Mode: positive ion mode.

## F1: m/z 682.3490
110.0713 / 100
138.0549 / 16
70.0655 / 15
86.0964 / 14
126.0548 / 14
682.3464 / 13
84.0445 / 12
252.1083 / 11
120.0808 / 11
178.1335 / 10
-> Ion C29H48N9O10+, likely [M+H]+ of C29H47N9O10; structure open. Class: Polypeptides. Confidence 0.87. RT = 1.7 min

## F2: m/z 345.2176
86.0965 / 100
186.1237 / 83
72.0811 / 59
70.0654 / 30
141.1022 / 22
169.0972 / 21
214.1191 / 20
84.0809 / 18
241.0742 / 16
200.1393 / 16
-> Fragments with one fitting formula: 86.0965 C5H12N+, 84.0809 C5H10N+, 72.0811 C4H10N+, 70.0654 C4H8N+. RT = 1.7 min

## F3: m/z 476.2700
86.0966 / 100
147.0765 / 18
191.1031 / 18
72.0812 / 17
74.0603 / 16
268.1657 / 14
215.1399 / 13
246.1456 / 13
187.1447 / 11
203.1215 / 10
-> Fragments with one fitting formula: 86.0966 C5H12N+, 74.0603 C3H8NO+, 72.0812 C4H10N+. RT = 1.5 min

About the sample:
Organism or sample type: Mus musculus
Instrument: Q Exactive
Preparation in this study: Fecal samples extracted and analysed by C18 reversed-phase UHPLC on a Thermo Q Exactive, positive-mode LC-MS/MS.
Sample: strain: C57BL/6N; medium: regular chow diet; material: feces; time: day 4 of sleep disruption; latitude and longitude as deposited: 42.06 N, 87.67 W; method: C18 RP UHPLC, Q Exactive, positive mode; treatment: sleep disruption
Title: ONR MouseStudy
